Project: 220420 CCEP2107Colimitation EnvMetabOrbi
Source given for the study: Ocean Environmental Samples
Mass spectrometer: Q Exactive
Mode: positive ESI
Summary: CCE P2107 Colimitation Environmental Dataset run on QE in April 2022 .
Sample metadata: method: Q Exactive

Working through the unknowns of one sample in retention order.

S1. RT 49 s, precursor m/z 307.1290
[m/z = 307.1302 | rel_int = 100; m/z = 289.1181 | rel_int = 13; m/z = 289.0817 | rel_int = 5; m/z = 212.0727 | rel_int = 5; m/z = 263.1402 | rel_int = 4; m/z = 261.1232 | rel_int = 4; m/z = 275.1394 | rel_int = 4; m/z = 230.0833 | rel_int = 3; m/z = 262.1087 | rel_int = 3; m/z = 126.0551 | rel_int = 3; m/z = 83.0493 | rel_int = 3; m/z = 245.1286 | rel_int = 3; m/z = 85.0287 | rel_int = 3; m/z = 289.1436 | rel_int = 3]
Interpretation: C15H19N2O5+; most likely C15H18N2O5 as [M+H]+. No structure assigned. (p = 0.74).
Assigned peaks: 83.0493 C5H7O+; 85.0287 C4H5O2+; 126.0551 C6H8NO2+ loss of C9H11NO3; 245.1286 C14H17N2O2+ loss of CH2O3; 261.1232 C14H17N2O3+ loss of CH2O2; 263.1402 C14H19N2O3+ loss of CO2; 289.1181 C15H17N2O4+ loss of H2O; 307.1302 precursor

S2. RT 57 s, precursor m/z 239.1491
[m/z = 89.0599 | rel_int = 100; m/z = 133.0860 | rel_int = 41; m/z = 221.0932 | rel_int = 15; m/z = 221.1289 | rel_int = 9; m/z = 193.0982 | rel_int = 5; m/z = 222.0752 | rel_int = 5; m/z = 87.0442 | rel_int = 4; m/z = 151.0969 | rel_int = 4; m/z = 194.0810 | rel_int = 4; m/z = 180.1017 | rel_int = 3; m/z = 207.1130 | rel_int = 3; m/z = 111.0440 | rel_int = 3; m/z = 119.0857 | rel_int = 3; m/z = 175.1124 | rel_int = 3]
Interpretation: Formula candidates: C10H23O6+, score 0.61. If right, neutral C10H22O6, [M+H]+. Assuming C10H23O6+: assigned ions: 133.0860 C6H13O3+, 89.0599 C4H9O2+. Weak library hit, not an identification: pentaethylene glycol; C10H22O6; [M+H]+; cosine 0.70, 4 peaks.

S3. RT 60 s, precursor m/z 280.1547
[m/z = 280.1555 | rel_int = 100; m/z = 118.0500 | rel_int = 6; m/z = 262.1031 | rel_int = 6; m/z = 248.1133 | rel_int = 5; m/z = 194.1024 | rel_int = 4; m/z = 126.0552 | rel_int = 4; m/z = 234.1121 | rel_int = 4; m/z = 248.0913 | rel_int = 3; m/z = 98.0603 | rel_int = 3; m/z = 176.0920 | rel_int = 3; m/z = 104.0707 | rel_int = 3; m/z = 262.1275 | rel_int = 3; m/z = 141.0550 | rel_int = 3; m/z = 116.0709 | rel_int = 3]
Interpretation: Best ion formula, uncertain: C15H22NO4+. (p = 0.88).
Assigned peaks: 98.0603 C5H8NO+ loss of C10H14O3; 104.0707 C4H10NO2+ loss of C11H12O2; 116.0709 C5H10NO2+ loss of C10H12O2; 118.0500 C4H8NO3+ loss of C11H14O; 126.0552 C6H8NO2+ loss of C9H14O2; 141.0550 C7H9O3+ loss of C8H13NO; 176.0920 C7H14NO4+ loss of C8H8; 234.1121 C13H16NO3+ loss of C2H6O; 280.1555 precursor

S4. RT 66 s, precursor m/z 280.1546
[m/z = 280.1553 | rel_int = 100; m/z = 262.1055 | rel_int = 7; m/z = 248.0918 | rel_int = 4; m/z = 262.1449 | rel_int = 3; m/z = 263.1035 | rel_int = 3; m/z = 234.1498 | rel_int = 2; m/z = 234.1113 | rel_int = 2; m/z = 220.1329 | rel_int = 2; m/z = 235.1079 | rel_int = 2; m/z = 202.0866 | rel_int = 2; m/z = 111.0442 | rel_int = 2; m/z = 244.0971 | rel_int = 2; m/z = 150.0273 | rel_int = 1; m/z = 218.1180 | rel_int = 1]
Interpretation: Best ion formula, uncertain: C15H22NO4+. (p = 0.90).
Assigned peaks: 111.0442 C6H7O2+ loss of C9H15NO2; 202.0866 C12H12NO2+ loss of C3H10O2; 218.1180 C13H16NO2+ loss of C2H6O2; 220.1329 C13H18NO2+ loss of C2H4O2; 234.1498 C14H20NO2+ loss of CH2O2; 262.1449 C15H20NO3+ loss of H2O; 280.1553 precursor

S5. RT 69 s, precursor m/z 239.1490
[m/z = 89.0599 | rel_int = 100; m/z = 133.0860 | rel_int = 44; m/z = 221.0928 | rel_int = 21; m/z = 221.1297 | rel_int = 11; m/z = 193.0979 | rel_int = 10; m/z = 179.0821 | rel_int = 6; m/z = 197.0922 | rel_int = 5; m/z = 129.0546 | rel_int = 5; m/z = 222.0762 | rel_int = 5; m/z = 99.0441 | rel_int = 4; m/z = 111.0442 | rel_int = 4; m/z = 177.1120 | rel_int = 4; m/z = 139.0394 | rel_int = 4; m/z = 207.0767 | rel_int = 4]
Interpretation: Formula candidates: C10H23O6+, score 0.50. If right, neutral C10H22O6, [M+H]+. Assuming C10H23O6+: main product ions: 177.1120 C8H17O4+, 133.0860 C6H13O3+, 129.0546 C6H9O3+, 111.0442 C6H7O2+, 99.0441 C5H7O2+, 89.0599 C4H9O2+. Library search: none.

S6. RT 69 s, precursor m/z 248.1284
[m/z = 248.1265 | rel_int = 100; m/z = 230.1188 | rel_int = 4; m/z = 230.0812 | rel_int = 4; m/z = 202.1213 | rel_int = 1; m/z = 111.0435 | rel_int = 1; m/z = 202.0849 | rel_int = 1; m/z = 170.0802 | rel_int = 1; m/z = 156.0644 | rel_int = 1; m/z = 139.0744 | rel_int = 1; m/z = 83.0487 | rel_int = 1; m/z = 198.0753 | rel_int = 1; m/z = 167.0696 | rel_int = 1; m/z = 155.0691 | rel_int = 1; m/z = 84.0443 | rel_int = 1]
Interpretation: Losses from the precursor: H2O to 230.1188. Fragments with one fitting formula: 84.0443 C4H6NO+. No confident formula. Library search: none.

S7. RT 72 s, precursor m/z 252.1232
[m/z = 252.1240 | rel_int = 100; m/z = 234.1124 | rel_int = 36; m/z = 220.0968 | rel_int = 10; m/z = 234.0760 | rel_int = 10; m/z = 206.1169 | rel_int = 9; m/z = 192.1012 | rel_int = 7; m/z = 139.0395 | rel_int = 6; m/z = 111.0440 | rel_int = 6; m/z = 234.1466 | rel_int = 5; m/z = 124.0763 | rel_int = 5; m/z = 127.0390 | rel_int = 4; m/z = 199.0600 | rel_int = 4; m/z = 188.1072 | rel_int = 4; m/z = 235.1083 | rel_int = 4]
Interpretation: C13H18NO4+; most likely C13H17NO4 as [M+H]+. No structure assigned. (p = 0.84).
Assigned peaks: 111.0440 C6H7O2+ loss of C7H11NO2; 124.0763 C7H10NO+ loss of C6H8O3; 127.0390 C6H7O3+ loss of C7H11NO; 139.0395 C7H7O3+ loss of C6H11NO; 188.1072 C12H14NO+ loss of CH2O2 + H2O; 192.1012 C11H14NO2+ loss of C2H4O2; 206.1169 C12H16NO2+ loss of CH2O2; 220.0968 C12H14NO3+ loss of CH4O; 234.1124 C13H16NO3+ loss of H2O; 252.1240 precursor

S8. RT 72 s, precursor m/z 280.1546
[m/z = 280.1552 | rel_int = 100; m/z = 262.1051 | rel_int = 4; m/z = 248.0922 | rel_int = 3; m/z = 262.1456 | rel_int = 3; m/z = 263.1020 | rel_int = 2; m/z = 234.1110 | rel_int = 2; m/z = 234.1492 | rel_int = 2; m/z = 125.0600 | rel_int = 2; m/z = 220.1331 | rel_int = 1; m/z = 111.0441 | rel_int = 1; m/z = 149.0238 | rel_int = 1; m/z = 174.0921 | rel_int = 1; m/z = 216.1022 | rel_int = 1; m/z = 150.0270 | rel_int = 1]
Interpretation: Best ion formula, uncertain: C15H22NO4+. (p = 0.90).
Assigned peaks: 111.0441 C6H7O2+ loss of C9H15NO2; 125.0600 C7H9O2+ loss of C8H13NO2; 149.0238 C8H5O3+ loss of C7H17NO; 174.0921 C11H12NO+ loss of C4H10O3; 216.1022 C13H14NO2+ loss of C2H8O2; 220.1331 C13H18NO2+ loss of C2H4O2; 234.1492 C14H20NO2+ loss of CH2O2; 280.1552 precursor

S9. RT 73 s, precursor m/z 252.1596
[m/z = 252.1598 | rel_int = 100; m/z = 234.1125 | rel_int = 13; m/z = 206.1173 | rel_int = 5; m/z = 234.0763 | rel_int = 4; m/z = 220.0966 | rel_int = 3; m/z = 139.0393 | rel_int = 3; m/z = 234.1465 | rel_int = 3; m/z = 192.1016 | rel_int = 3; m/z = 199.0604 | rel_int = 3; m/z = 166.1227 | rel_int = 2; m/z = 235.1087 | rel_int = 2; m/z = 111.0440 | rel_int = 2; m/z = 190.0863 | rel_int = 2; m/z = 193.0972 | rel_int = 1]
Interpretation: Best ion formula, uncertain: C14H22NO3+.

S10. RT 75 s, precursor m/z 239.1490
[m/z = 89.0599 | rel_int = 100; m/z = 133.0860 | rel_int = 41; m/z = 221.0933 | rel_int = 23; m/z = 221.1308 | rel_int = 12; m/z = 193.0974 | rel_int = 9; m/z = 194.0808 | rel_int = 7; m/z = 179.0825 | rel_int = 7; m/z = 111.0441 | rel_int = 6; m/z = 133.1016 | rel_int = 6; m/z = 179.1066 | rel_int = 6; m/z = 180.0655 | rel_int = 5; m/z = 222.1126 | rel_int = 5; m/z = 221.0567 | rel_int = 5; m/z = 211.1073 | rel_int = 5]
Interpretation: Fragments with one fitting formula: 133.0860 C6H13O3+, 89.0599 C4H9O2+. Formula candidates: C10H23O6+, score 0.31. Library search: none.

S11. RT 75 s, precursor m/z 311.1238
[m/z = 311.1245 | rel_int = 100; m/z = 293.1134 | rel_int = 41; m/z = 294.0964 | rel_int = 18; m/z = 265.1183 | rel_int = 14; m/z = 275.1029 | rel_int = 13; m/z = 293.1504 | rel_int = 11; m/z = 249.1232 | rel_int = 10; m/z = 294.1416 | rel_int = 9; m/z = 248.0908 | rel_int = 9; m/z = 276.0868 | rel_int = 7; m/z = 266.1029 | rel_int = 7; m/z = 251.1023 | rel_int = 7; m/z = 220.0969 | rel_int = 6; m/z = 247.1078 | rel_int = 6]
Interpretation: C14H19N2O6+; most likely C14H18N2O6 as [M+H]+. No structure assigned. (p = 0.85).
Assigned peaks: 220.0969 C12H14NO3+ loss of C2H5NO3; 247.1078 C13H15N2O3+ loss of CH2O2 + H2O; 249.1232 C13H17N2O3+ loss of CH2O3; 251.1023 C12H15N2O4+ loss of C2H4O2; 265.1183 C13H17N2O4+ loss of CH2O2; 266.1029 C13H16NO5+ loss of CH3NO; 275.1029 C14H15N2O4+ loss of 2 H2O; 276.0868 C14H14NO5+ loss of H2O + NH3; 293.1134 C14H17N2O5+ loss of H2O; 311.1245 precursor

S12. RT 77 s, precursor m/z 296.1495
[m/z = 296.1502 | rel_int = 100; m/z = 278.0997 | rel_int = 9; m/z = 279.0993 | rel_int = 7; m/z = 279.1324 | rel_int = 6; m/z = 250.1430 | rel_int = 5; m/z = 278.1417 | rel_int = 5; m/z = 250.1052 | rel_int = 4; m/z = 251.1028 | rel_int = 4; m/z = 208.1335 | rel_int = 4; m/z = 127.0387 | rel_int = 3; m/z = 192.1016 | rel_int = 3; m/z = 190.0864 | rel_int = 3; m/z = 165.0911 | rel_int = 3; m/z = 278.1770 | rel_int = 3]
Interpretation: C15H22NO5+; most likely C15H21NO5 as [M+H]+. No structure assigned. A better scan would help confirm this. (p = 0.90).
Assigned peaks: 127.0387 C6H7O3+ loss of C9H15NO2; 165.0911 C10H13O2+ loss of C5H9NO3; 190.0864 C11H12NO2+ loss of C4H10O3; 192.1016 C11H14NO2+ loss of C4H8O3; 208.1335 C12H18NO2+ loss of C3H4O3; 296.1502 precursor

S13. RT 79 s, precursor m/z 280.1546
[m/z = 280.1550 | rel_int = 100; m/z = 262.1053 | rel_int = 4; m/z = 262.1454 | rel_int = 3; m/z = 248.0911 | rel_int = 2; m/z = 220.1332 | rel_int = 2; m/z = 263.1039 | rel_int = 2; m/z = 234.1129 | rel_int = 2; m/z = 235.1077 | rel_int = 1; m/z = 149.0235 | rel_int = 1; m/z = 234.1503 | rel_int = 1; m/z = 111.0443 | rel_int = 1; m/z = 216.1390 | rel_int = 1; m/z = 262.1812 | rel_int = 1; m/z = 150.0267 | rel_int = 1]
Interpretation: Best ion formula, uncertain: C15H22NO4+.

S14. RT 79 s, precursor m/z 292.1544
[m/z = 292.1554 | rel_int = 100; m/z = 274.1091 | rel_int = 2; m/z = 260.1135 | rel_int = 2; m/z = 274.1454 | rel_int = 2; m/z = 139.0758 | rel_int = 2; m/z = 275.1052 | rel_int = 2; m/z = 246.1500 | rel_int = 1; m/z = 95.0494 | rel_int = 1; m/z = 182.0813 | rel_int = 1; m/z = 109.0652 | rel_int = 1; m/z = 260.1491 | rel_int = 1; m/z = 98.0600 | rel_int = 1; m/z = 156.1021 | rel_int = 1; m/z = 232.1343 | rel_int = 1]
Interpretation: Composition C16H22NO4+; not identified further. A better scan would help confirm this. (p = 0.95).
Assigned peaks: 95.0494 C6H7O+ loss of C10H15NO3; 98.0600 C5H8NO+ loss of C11H14O3; 109.0652 C7H9O+ loss of C9H13NO3; 139.0758 C8H11O2+ loss of C8H11NO2; 156.1021 C8H14NO2+ loss of C8H8O2; 182.0813 C9H12NO3+ loss of C7H10O; 232.1343 C14H18NO2+ loss of C2H4O2; 246.1500 C15H20NO2+ loss of CH2O2; 292.1554 precursor
Possible structures for C16H21NO4 [M+H]+ (probability): 4-cyano-4-(3,4-dimethoxyphenyl)-5-methylhexanoic acid, COc1ccc(C(C#N)(CCC(=O)O)C(C)C)cc1OC 11%; none of these 89%

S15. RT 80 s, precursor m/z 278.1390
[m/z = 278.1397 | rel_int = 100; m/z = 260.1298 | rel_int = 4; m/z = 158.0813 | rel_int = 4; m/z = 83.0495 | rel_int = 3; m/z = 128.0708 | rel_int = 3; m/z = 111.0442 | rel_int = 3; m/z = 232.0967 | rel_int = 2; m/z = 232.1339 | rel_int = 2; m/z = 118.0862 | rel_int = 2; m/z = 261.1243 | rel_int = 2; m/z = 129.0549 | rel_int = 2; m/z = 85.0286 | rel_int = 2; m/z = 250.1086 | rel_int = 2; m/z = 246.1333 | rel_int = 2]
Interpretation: Composition C15H20NO4+; not identified further. (p = 0.99).
Assigned peaks: 83.0495 C5H7O+ loss of C10H13NO3; 85.0286 C4H5O2+ loss of C11H15NO2; 111.0442 C6H7O2+ loss of C9H13NO2; 118.0862 C5H12NO2+ loss of C10H8O2; 128.0708 C6H10NO2+ loss of C9H10O2; 129.0549 C6H9O3+ loss of C9H11NO; 158.0813 C7H12NO3+ loss of C8H8O; 232.0967 C13H14NO3+ loss of C2H6O; 232.1339 C14H18NO2+ loss of CH2O2; 250.1086 C13H16NO4+ loss of C2H4; 278.1397 precursor
